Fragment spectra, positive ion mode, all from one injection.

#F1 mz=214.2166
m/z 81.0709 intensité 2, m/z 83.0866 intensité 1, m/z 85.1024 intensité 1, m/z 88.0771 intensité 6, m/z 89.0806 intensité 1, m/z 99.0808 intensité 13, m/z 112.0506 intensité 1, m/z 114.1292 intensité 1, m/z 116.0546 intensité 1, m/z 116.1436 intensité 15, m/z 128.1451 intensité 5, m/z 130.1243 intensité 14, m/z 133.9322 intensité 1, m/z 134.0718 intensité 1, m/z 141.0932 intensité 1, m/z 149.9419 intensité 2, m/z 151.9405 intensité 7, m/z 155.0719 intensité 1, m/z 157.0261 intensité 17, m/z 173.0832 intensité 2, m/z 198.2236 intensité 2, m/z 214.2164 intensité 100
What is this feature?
Likely formula C13H27NO ([M+H]+, ion C13H28NO+). Observed at 8.3 min.
Fragment ions: 81.0709 C6H9+ (C7H19NO lost); 83.0866 C6H11+ (C7H17NO lost); 85.1024 C6H13+ (C7H15NO lost); 88.0771 C4H10NO+ (C9H18 lost); 99.0808 C6H11O+ (C7H17N lost); 114.1292 C7H16N+ (C6H12O lost); 116.1436 C7H18N+ (C6H10O lost); 128.1451 C8H18N+ (C5H10O lost); 130.1243 C7H16NO+ (C6H12 lost); 214.2164 C13H28NO+ precursor

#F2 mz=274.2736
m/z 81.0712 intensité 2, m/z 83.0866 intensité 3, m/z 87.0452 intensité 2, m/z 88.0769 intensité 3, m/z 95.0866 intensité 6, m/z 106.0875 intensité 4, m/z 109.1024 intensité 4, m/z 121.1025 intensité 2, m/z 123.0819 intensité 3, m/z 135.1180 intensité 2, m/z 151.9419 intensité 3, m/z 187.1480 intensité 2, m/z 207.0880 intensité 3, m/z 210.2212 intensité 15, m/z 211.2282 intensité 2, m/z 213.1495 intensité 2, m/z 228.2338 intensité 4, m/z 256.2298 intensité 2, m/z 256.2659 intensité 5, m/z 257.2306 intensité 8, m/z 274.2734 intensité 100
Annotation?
Neutral losses: H2O to 256.2659, C2H6O to 228.2338. Low-mass fragments fit 106.0875 C4H12NO2+, 88.0769 C4H10NO+. No confident formula. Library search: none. Observed at 8.4 min.

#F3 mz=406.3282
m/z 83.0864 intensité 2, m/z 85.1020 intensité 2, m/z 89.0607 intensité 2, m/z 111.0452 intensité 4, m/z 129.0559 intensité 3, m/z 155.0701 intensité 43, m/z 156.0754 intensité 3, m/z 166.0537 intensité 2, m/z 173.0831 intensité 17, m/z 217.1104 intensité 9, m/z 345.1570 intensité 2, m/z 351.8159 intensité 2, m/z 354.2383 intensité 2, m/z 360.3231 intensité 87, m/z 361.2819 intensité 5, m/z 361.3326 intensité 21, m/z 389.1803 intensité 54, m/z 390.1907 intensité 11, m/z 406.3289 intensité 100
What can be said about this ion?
Likely formula C23H45NO3 ([M+Na]+, ion C23H45NNaO3+). Another ion of the same compound would help confirm this. Observed at 8.4 min.
Fragment ions: 111.0452 C6H7O2+; 360.3231 C22H43NNaO+ (CH2O2 lost); 406.3289 C23H45NNaO3+ precursor

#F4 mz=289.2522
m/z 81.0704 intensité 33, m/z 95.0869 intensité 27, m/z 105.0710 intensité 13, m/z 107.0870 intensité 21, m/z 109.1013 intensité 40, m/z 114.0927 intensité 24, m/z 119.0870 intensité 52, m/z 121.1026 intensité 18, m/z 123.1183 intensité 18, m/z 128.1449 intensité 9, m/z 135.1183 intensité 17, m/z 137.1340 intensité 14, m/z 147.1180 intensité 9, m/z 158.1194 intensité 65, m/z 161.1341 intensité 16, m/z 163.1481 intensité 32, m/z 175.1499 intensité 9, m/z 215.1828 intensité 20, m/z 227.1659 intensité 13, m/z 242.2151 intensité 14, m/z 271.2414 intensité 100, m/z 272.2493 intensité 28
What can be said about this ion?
Likely formula C20H32O ([M+H]+, ion C20H33O+). Observed at 8.4 min.
Fragment ions: 81.0704 C6H9+; 95.0869 C7H11+ (C13H22O lost); 105.0710 C8H9+ (C12H24O lost); 107.0870 C8H11+ (C12H22O lost); 109.1013 C8H13+ (C12H20O lost); 119.0870 C9H11+ (C11H22O lost); 121.1026 C9H13+ (C11H20O lost); 123.1183 C9H15+ (C11H18O lost); 135.1183 C10H15+ (C10H18O lost); 137.1340 C10H17+ (C10H16O lost); 147.1180 C11H15+ (C9H18O lost); 161.1341 C12H17+ (C8H16O lost); 163.1481 C12H19+ (C8H14O lost); 175.1499 C13H19+ (C7H14O lost); 271.2414 C20H31+ (H2O lost)

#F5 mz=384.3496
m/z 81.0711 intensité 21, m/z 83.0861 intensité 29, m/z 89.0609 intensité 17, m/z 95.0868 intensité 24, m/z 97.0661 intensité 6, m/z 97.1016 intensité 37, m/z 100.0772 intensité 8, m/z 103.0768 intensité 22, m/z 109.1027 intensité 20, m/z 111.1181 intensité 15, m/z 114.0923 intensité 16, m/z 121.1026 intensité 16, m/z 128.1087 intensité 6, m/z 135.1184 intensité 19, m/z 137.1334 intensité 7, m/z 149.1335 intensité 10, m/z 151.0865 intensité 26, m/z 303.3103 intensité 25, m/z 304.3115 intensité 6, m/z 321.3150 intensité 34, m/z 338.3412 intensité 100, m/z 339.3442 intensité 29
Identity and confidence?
Likely formula C23H45NO3 ([M+H]+, ion C23H46NO3+). Observed at 8.4 min.
Candidates for C23H45NO3 [M+H]+, with the chance of each: 23-amino-23-oxotricosanoic acid, NC(=O)CCCCCCCCCCCCCCCCCCCCCC(=O)O 16%; something else 84%
Fragment ions: 81.0711 C6H9+; 83.0861 C6H11+; 95.0868 C7H11+; 97.0661 C6H9O+; 97.1016 C7H13+; 100.0772 C5H10NO+; 103.0768 C5H11O2+; 109.1027 C8H13+; 111.1181 C8H15+; 114.0923 C6H12NO+; 121.1026 C9H13+; 128.1087 C7H14NO+; 135.1184 C10H15+; 137.1334 C10H17+; 149.1335 C11H17+; 321.3150 C22H41O+ (CH5NO2 lost); 338.3412 C22H44NO+ (CH2O2 lost)

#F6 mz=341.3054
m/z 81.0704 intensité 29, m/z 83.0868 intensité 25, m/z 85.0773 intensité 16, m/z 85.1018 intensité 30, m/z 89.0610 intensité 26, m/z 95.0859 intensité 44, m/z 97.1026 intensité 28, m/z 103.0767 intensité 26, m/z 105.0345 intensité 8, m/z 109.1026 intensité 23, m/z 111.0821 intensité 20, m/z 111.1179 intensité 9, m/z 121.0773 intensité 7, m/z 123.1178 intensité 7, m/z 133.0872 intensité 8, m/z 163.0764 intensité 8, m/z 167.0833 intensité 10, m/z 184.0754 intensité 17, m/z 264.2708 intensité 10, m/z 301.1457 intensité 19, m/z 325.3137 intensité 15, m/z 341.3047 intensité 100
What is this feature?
Low-mass fragments fit 123.1178 C9H15+, 111.1179 C8H15+, 109.1026 C8H13+, 97.1026 C7H13+, 89.0610 C4H9O2+, 85.1018 C6H13+, 85.0773 C4H9N2+, 83.0868 C6H11+, 81.0704 C6H9+. No confident formula. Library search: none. Observed at 8.5 min.

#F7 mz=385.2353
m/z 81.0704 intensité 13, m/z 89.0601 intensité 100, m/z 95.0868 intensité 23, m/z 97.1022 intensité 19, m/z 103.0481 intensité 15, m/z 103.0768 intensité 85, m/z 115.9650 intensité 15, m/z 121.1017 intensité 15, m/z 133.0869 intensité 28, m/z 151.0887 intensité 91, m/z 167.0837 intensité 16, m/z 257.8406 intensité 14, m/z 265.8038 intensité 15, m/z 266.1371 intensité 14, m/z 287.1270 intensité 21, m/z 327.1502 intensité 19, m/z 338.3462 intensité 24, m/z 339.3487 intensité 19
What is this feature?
Likely formula C22H34O4 ([M+Na]+, ion C22H34NaO4+). This scan alone may not settle the call. Observed at 8.6 min.
Candidates for C22H34O4 [M+Na]+, with the chance of each: Diheptyl phthalate, CCCCCCCOC(=O)c1ccccc1C(=O)OCCCCCCC 9%; diheptyl benzene-1,4-dicarboxylate, CCCCCCCOC(=O)c1ccc(C(=O)OCCCCCCC)cc1 6%; Diisoheptyl phthalate, CC(C)CCCCOC(=O)c1ccccc1C(=O)OCCCCC(C)C 4%; something else 81%
Fragment ions: 81.0704 C6H9+; 95.0868 C7H11+; 97.1022 C7H13+; 103.0768 C5H11O2+; 121.1017 C9H13+; 287.1270 C15H20NaO4+ (C7H14 lost)

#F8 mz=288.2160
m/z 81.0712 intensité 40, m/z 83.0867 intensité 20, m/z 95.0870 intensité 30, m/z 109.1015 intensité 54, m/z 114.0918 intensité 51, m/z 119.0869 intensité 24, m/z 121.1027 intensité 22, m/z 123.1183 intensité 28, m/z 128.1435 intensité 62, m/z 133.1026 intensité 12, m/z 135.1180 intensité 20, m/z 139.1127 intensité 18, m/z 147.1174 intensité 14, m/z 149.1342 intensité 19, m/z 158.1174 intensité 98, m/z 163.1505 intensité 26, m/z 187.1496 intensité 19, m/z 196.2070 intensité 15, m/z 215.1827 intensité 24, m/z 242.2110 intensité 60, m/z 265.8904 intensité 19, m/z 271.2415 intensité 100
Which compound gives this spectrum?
Ion formula probably C15H30NO4+. Observed at 8.6 min.
Fragment ions: 81.0712 C6H9+; 83.0867 C6H11+; 95.0870 C7H11+ (C8H19NO4 lost); 109.1015 C8H13+ (C7H17NO4 lost); 114.0918 C6H12NO+ (C9H18O3 lost); 119.0869 C9H11+ (C6H19NO4 lost); 121.1027 C9H13+ (C6H17NO4 lost); 123.1183 C9H15+ (C6H15NO4 lost); 128.1435 C8H18N+ (C7H12O4 lost); 133.1026 C10H13+ (C5H17NO4 lost); 135.1180 C10H15+ (C5H15NO4 lost); 139.1127 C9H15O+ (C6H15NO3 lost); 147.1174 C11H15+ (C4H15NO4 lost); 149.1342 C11H17+ (C4H13NO4 lost); 158.1174 C8H16NO2+ (C7H14O2 lost); 163.1505 C12H19+ (C3H11NO4 lost); 187.1496 C14H19+ (CH11NO4 lost); 196.2070 C13H26N+ (C2H4O4 lost); 242.2110 C14H28NO2+ (CH2O2 lost)

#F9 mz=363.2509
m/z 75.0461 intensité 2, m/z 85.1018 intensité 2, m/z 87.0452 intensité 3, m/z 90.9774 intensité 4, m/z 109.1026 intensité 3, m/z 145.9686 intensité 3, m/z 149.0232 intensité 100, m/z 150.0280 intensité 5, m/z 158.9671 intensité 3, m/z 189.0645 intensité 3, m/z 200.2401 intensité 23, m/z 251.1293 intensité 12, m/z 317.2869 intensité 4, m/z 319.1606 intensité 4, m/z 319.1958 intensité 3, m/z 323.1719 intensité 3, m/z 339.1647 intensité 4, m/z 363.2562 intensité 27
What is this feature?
[M+H]+ of C22H34O4; a weak lead is Diheptyl phthalate, CCCCCCCOC(=O)c1ccccc1C(=O)OCCCCCCC or something close to it. Observed at 8.7 min.
Candidates for C22H34O4 [M+H]+, with the chance of each: Diheptyl phthalate, CCCCCCCOC(=O)c1ccccc1C(=O)OCCCCCCC 14%; Diisoheptyl phthalate, CC(C)CCCCOC(=O)c1ccccc1C(=O)OCCCCC(C)C 5%; 2-O-nonyl 1-O-pentyl benzene-1,2-dicarboxylate, CCCCCCCCCOC(=O)c1ccccc1C(=O)OCCCCC 4%; 2-tetradecoxycarbonylbenzoic acid, CCCCCCCCCCCCCCOC(=O)c1ccccc1C(=O)O 3%; something else 74%
Fragment ions: 149.0232 C8H5O3+; 251.1293 C14H19O4+ (C8H16 lost); 363.2562 C22H35O4+ precursor

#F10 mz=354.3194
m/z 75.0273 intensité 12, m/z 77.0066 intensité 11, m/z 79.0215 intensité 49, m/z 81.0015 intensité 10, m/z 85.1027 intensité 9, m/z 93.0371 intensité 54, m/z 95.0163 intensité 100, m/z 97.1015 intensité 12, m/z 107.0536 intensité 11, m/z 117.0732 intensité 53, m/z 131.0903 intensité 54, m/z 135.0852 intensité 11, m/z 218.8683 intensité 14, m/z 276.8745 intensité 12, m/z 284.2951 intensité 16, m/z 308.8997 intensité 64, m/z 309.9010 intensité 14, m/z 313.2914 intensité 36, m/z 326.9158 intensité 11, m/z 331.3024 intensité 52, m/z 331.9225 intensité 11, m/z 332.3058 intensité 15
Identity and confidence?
Low-mass fragments fit 97.1015 C7H13+, 85.1027 C6H13+. No confident formula. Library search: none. Observed at 8.8 min.

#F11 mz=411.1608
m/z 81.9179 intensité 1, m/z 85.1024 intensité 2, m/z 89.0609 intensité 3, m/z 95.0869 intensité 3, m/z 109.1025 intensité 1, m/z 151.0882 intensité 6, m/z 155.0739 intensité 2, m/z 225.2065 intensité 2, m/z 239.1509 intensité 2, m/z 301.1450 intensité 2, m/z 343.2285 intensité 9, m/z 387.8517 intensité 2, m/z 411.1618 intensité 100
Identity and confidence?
Ion formula C18H28NaO9+; adduct and structure open. Another ion of the same compound would help confirm this. Observed at 8.9 min.

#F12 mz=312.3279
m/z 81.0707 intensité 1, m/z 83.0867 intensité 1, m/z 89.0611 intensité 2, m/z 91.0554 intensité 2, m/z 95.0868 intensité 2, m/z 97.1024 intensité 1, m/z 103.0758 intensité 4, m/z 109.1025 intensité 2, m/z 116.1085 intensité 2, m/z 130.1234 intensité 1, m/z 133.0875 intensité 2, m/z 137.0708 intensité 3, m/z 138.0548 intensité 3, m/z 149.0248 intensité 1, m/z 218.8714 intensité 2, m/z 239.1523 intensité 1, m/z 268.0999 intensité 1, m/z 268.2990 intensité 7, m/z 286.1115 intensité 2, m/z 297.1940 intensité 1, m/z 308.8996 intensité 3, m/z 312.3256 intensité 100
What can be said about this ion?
Likely formula C20H41NO ([M+H]+, ion C20H42NO+). Observed at 8.9 min.

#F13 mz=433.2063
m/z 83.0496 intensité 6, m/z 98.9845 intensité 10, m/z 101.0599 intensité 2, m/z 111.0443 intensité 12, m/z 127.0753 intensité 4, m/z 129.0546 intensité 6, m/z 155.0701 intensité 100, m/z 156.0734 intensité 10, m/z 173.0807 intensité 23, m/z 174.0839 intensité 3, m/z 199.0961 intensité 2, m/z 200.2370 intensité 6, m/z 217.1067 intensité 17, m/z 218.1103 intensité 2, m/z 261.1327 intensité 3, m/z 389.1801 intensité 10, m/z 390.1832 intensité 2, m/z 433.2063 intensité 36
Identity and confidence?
[M+H]+ of C20H32O10; best candidate, uncertain: 1,4,7,14,17,20-hexaoxacyclohexacosane-8,13,21,26-tetrone, O=C1CCCCC(=O)OCCOCCOC(=O)CCCCC(=O)OCCOCCO1. Likely class: Carboxylic acids and derivatives. Observed at 8.9 min.
Candidates for C20H32O10 [M+H]+, with the chance of each: 1,4,7,14,17,20-hexaoxacyclohexacosane-8,13,21,26-tetrone, O=C1CCCCC(=O)OCCOCCOC(=O)CCCCC(=O)OCCOCCO1 67%; something else 33%
Fragment ions: 83.0496 C5H7O+; 111.0443 C6H7O2+; 129.0546 C6H9O3+; 155.0701 C8H11O3+; 173.0807 C8H13O4+; 217.1067 C10H17O5+; 389.1801 C18H29O9+ (C2H4O lost); 433.2063 C20H33O10+ precursor

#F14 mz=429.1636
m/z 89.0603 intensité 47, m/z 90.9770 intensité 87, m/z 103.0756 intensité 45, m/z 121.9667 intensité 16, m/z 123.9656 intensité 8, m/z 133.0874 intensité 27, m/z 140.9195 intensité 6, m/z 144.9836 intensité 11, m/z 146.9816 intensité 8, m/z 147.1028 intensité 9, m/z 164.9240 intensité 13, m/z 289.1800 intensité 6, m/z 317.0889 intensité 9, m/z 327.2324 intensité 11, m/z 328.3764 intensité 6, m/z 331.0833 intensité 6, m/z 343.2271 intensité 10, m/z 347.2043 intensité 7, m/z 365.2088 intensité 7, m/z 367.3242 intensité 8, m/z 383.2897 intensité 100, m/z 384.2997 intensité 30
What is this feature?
Low-mass fragments fit 89.0603 C4H9O2+. No confident formula. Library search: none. Observed at 8.9 min.

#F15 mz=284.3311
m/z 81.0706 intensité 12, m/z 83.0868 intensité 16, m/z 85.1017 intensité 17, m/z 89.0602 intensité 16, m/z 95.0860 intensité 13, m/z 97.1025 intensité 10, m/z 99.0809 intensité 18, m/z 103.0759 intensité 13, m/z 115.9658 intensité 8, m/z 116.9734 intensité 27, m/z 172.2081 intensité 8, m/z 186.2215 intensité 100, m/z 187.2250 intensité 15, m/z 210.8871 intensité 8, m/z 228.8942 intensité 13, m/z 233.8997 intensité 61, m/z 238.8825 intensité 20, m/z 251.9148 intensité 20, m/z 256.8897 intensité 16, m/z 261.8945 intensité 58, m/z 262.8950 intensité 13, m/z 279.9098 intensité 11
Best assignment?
Low-mass fragments fit 172.2081 C11H26N+, 85.1017 C6H13+, 83.0868 C6H11+, 81.0706 C6H9+. No confident formula. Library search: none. Observed at 8.9 min.

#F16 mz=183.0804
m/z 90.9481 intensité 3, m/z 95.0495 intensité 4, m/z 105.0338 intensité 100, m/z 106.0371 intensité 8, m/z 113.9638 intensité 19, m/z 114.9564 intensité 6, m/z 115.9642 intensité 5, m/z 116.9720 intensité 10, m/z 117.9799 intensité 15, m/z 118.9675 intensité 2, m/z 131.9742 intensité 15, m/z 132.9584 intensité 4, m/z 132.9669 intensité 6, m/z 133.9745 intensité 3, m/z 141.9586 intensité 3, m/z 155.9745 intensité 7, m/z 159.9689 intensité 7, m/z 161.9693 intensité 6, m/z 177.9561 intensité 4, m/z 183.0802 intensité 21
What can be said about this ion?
Likely Benzophenone, O=C(c1ccccc1)c1ccccc1 (C13H10O, [M+H]+). Observed at 9.0 min.
Candidates for C13H10O [M+H]+, with the chance of each: Benzophenone, O=C(c1ccccc1)c1ccccc1 76%; something else 24%
Fragment ions: 105.0338 C7H5O+ benzoyl; 183.0802 C13H11O+ precursor

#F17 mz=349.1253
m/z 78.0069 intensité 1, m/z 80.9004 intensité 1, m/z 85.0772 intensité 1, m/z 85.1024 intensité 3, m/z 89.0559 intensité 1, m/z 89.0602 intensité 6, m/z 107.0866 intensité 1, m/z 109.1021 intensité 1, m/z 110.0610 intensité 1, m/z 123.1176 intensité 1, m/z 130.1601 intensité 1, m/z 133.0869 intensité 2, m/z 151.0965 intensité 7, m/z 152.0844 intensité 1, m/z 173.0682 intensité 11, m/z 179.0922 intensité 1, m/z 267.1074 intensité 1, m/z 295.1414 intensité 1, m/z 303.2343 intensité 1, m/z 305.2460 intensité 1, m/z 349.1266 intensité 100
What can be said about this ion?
Low-mass fragments fit 130.1601 C8H20N+, 123.1176 C9H15+, 109.1021 C8H13+, 107.0866 C8H11+, 89.0602 C4H9O2+, 85.1024 C6H13+, 85.0772 C4H9N2+. Formula candidates: C14H17N6O5+ (score 0.09, explains 77%). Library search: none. Observed at 9.0 min.

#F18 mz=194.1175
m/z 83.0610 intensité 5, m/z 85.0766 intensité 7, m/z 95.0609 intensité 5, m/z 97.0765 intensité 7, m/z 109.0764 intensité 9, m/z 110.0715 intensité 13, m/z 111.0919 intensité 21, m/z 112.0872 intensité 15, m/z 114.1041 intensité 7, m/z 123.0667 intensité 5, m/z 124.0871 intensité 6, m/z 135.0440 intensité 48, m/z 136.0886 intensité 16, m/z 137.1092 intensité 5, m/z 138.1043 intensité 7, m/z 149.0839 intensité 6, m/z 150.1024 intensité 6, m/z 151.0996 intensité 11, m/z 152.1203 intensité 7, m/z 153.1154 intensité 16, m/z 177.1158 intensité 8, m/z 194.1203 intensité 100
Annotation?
Ion formula probably C11H16NO2+. Observed at 9.0 min.
Fragment ions: 135.0440 C8H7O2+ (C3H9N lost); 194.1203 C11H16NO2+ precursor

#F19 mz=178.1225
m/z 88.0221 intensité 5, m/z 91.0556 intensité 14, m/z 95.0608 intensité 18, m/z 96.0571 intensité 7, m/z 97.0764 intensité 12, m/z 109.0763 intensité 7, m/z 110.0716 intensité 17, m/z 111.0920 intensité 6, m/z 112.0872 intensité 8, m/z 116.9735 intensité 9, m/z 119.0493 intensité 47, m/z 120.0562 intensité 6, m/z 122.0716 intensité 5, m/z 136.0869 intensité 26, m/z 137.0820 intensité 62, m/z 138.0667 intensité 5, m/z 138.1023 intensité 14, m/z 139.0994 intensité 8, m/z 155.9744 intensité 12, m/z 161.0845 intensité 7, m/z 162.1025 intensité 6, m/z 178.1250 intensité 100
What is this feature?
Ion formula C11H16NO+; adduct and structure open. Observed at 9.0 min.

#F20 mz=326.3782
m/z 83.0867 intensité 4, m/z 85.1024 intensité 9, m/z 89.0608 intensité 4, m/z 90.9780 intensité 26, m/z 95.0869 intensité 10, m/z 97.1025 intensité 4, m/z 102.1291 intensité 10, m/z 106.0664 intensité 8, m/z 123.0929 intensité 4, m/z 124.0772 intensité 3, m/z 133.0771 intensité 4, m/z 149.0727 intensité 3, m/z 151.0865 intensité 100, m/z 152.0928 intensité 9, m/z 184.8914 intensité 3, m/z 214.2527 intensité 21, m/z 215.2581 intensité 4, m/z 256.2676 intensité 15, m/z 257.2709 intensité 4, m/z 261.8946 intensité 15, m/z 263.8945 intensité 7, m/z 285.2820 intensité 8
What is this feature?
Low-mass fragments fit 106.0664 C7H8N+, 102.1291 C6H16N+, 95.0869 C7H11+, 85.1024 C6H13+. No confident formula. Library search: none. Observed at 9.0 min.

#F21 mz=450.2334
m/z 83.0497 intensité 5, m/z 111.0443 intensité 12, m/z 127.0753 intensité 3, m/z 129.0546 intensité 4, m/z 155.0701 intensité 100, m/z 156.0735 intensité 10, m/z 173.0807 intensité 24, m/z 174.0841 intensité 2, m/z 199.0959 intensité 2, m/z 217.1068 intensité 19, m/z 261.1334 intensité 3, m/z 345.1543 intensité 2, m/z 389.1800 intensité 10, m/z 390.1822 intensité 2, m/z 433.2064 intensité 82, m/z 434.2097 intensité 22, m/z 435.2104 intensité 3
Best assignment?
Likely 1,4,7,14,17,20-hexaoxacyclohexacosane-8,13,21,26-tetrone, O=C1CCCCC(=O)OCCOCCOC(=O)CCCCC(=O)OCCOCCO1 (C20H32O10, [M+NH4]+). Likely class: Carboxylic acids and derivatives. Observed at 9.0 min.
Candidates for C20H32O10 [M+NH4]+, with the chance of each: 1,4,7,14,17,20-hexaoxacyclohexacosane-8,13,21,26-tetrone, O=C1CCCCC(=O)OCCOCCOC(=O)CCCCC(=O)OCCOCCO1 74%; something else 26%
Fragment ions: 83.0497 C5H7O+; 111.0443 C6H7O2+; 155.0701 C8H11O3+; 173.0807 C8H13O4+; 217.1068 C10H17O5+; 389.1800 C18H29O9+ (C2H7NO lost); 433.2064 C20H33O10+ (NH3 lost)

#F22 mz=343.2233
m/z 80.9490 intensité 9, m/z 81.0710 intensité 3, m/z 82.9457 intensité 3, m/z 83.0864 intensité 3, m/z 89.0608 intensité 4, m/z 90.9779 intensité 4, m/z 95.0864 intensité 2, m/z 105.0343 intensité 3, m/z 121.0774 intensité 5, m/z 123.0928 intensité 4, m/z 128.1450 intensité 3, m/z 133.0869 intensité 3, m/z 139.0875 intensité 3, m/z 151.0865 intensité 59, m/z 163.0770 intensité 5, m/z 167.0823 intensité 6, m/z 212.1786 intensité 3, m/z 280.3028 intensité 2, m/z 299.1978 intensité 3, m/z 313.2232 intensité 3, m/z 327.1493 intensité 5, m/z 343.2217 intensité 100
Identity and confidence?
Low-mass fragments fit 128.1450 C8H18N+, 123.0928 C7H11N2+, 89.0608 C4H9O2+, 83.0864 C6H11+. Formula candidates: C17H31N2O5+ (score 0.22, explains 77%). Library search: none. Observed at 9.0 min.

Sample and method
Acquired on: Q Exactive
Study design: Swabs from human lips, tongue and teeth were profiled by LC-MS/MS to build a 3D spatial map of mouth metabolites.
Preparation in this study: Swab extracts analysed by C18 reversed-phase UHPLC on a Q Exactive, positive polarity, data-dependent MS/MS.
Run type: standard
Method: C18 RP-UHPLC, Q Exactive, positive mode
Study: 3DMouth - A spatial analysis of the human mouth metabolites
